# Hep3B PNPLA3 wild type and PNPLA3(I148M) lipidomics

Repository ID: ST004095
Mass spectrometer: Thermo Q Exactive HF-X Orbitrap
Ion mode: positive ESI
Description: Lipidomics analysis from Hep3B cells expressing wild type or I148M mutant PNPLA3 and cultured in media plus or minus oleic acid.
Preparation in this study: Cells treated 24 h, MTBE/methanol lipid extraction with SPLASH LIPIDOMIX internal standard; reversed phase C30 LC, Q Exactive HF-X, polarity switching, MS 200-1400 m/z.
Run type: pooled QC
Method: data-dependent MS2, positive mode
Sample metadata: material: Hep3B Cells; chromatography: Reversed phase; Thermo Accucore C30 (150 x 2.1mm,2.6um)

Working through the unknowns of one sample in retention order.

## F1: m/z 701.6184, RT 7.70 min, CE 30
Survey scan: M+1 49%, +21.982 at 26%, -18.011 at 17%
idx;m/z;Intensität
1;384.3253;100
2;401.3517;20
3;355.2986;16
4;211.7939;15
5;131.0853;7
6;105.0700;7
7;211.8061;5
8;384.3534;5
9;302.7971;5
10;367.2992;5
Tentative composition C44H81N2O4+. Confidence 0.67.
Fragment ions: m/z 105.0700 C8H9+; m/z 131.0853 C10H11+
Candidates for C44H80N2O4 [M+H]+, with the chance of each: 0.31 CCCCCCC(O)CCCCCCCCCCC(=O)NCc1cccc(CNC(=O)CCCCCCCCCCC(O)CCCCCC)c1; 0.69 other

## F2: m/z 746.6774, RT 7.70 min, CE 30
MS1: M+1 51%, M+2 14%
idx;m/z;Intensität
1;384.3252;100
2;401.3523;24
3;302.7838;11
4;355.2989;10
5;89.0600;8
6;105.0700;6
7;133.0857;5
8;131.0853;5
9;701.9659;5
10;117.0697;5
No annotation.

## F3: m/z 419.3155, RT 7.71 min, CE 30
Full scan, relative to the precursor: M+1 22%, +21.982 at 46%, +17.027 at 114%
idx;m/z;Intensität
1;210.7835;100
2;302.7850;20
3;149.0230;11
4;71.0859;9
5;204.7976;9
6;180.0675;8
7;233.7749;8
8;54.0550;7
Tentative composition C26H43O4+. A better scan would help confirm this. Much of the strong signal is not assigned to this ion.

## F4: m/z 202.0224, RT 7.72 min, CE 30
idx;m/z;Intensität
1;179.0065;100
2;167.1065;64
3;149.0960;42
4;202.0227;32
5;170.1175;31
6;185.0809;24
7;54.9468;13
Unassigned. The spectrum may be mixed.

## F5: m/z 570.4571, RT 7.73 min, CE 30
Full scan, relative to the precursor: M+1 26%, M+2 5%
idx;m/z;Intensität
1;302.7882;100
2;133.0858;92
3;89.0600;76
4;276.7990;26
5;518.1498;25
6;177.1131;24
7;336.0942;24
Tentative composition C29H64NO9+. The call may need more than this one scan. Confidence 0.72.
Fragment ions: m/z 89.0600 C4H9O2+; m/z 133.0858 C6H13O3+; m/z 177.1131 C8H17O4+

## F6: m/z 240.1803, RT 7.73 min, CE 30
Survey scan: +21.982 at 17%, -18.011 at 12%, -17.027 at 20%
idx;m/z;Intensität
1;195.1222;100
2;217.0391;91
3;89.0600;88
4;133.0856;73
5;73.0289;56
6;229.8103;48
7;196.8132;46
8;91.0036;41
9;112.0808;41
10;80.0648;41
Tentative composition C10H26NO5+. The call may need more than this one scan. Much of the strong signal is not assigned to this ion.

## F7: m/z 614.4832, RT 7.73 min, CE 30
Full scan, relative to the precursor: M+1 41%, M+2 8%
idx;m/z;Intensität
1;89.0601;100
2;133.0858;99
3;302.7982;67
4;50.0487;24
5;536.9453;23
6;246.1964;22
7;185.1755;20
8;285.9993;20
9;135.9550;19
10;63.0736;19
Tentative composition C31H68NO10+.

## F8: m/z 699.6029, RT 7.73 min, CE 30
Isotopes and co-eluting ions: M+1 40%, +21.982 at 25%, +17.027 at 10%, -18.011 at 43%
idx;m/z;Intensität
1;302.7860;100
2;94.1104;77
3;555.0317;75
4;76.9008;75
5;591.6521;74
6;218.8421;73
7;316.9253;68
Reads as inorganic or metal-containing ion. Confidence 0.65.

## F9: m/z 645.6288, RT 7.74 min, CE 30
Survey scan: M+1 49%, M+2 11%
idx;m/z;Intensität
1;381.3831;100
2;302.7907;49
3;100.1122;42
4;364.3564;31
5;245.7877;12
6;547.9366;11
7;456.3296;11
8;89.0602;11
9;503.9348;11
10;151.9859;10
Tentative composition C42H81N2O2+.

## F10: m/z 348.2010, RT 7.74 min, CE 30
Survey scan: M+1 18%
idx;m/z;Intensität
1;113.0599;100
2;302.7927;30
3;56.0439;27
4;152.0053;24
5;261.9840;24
Tentative composition C16H30NO7+. Much of the strong signal is not assigned to this ion.

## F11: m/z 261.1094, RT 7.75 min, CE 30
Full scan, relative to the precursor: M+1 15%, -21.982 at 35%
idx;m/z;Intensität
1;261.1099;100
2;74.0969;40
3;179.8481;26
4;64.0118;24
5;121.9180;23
Tentative composition C13H18NaO4+. This ion alone may not settle the call.

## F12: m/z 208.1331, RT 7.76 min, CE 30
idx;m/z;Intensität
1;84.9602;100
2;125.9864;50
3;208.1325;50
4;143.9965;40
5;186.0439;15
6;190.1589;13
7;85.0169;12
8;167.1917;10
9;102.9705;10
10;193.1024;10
Tentative composition C12H18NO2+. The call may need more than this one scan. Much of the strong signal is not assigned to this ion. The spectrum may be mixed.

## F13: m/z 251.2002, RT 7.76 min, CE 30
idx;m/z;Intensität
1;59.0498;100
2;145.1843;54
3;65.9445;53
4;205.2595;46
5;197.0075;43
Tentative composition C16H27O2+. Much of the strong signal is not assigned to this ion. The spectrum may be mixed.

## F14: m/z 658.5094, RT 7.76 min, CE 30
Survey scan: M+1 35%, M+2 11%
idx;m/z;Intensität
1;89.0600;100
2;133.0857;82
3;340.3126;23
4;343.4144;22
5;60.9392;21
Likely formula C33H68O11 ([M+NH4]+, ion C33H72NO11+). Confidence 0.72.
Fragment ions: m/z 89.0600 C4H9O2+; m/z 133.0857 C6H13O3+; m/z 340.3126 C25H40+•
Candidates for C33H68O11 [M+NH4]+, with the chance of each: 0.18 C13-Alcohol-10-ethoxylate, CCCCCCCCCCCCCOCCOCCOCCOCCOCCOCCOCCOCCOCCOCCO; 0.82 other

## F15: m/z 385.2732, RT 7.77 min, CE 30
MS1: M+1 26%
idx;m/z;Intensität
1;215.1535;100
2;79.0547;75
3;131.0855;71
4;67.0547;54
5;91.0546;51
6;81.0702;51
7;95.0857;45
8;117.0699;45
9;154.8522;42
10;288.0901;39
Tentative composition C25H37O3+. Confidence 0.68.
Fragment ions: m/z 67.0547 C5H7+; m/z 79.0547 C6H7+; m/z 81.0702 C6H9+; m/z 91.0546 C7H7+; m/z 95.0857 C7H11+; m/z 117.0699 C9H9+; m/z 131.0855 C10H11+
Candidates for C25H36O3 [M+H]+, with the chance of each: 0.17 Debilisone D, C=CCCC=CC#CC#CCCCCCCCCCCC1CC(CO)OC1=O; 0.83 other

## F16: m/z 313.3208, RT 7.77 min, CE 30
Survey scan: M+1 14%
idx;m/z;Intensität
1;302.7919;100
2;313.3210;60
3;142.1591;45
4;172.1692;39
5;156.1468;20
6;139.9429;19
Tentative composition C19H41N2O+. The call may need more than this one scan.

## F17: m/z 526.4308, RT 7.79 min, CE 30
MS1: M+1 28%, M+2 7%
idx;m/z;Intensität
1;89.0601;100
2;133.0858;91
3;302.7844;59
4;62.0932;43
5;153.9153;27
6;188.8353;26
Tentative composition C27H60NO8+. Confidence 0.55.

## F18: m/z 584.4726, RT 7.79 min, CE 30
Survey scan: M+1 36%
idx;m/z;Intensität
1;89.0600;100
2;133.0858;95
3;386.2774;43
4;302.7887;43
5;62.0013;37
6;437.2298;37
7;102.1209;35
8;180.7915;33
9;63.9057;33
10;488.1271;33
Tentative composition C30H66NO9+. Much of the strong signal is not assigned to this ion.

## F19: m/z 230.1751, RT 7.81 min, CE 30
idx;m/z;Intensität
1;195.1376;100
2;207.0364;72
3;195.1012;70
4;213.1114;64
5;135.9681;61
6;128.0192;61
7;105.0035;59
Tentative composition C12H24NO3+. A better scan would help confirm this. Much of the strong signal is not assigned to this ion. The spectrum may be mixed.

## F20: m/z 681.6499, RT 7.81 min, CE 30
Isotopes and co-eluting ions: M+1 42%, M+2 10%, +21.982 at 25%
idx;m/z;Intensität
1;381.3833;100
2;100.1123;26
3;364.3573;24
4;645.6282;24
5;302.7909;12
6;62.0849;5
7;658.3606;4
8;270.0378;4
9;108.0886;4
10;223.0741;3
Ion formula C42H85N2O4+; adduct and structure open.

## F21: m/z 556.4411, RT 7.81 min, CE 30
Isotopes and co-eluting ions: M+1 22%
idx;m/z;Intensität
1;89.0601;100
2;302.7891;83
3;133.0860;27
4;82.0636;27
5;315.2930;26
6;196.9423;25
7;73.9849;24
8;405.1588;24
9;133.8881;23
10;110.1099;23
Likely formula C28H58O9 ([M+NH4]+, ion C28H62NO9+).

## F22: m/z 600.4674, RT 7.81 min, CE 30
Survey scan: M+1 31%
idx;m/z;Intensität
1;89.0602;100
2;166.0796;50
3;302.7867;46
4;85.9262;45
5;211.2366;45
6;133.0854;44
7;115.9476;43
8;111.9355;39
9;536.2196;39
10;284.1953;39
[M+NH4]+ of C30H62O10: Polidocanol, CCCCCCCCCCCCOCCOCCOCCOCCOCCOCCOCCOCCOCCO, or an isomer much like it. Much of the strong signal is not assigned to this ion.

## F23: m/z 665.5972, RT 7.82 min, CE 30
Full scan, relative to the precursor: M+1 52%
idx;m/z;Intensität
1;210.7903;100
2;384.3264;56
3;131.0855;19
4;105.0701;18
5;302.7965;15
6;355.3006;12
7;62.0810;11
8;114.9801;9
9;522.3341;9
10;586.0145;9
No confident match or formula.

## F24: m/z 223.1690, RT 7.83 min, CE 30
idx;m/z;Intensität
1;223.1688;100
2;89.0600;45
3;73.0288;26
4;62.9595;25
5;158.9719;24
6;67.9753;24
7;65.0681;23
Tentative composition C14H23O2+. The spectrum may be mixed.

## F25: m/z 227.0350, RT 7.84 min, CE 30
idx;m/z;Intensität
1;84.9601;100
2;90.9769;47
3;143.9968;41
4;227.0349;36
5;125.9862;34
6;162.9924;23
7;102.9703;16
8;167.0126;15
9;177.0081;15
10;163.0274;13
Reads as inorganic or metal-containing ion. Confidence 0.80. The spectrum may be mixed.

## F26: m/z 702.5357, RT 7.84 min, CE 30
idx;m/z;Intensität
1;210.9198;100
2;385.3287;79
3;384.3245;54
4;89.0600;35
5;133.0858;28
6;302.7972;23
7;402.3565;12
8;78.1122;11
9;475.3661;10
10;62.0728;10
No confident match or formula. The spectrum may be mixed.

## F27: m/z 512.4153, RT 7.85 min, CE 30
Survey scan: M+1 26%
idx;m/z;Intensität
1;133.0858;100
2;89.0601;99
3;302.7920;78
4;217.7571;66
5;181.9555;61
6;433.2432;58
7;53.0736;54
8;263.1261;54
Tentative composition C26H58NO8+. Much of the strong signal is not assigned to this ion.

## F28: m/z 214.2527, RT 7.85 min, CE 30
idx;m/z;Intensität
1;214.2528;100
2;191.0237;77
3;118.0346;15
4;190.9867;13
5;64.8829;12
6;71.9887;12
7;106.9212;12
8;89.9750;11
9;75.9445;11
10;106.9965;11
Tentative composition C14H32N+. The spectrum may be mixed.

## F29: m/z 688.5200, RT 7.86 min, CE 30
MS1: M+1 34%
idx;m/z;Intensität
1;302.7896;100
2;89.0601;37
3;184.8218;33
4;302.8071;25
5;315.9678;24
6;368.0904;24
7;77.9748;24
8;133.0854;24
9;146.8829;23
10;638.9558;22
Reads as inorganic or metal-containing ion. Confidence 0.65.

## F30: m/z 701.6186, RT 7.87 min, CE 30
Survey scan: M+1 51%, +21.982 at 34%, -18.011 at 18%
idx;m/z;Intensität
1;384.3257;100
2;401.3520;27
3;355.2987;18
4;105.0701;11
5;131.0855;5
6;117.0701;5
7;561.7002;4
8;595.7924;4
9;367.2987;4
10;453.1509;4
Tentative composition C44H81N2O4+.

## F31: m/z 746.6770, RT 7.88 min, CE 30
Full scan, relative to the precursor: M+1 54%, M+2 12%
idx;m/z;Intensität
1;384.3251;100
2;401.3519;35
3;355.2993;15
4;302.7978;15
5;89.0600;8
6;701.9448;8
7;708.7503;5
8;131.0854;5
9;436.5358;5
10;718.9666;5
Ranked ion formulas (unconfirmed): C44H93NO5P+ (43% of fragment height).

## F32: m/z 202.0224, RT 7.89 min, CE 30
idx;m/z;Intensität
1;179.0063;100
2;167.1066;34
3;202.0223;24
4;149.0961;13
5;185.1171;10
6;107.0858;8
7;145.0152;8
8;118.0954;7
Not annotated. The spectrum may be mixed.

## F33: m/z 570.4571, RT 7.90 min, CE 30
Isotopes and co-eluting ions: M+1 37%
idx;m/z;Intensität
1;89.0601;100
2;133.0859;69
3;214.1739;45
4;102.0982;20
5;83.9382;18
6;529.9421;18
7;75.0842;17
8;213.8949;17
No confident match or formula.

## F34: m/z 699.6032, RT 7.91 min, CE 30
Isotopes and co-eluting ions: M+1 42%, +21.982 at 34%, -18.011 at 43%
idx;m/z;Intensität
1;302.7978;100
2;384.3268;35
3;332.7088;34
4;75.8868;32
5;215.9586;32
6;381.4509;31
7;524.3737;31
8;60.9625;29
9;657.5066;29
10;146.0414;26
Reads as inorganic or metal-containing ion. Confidence 0.65.
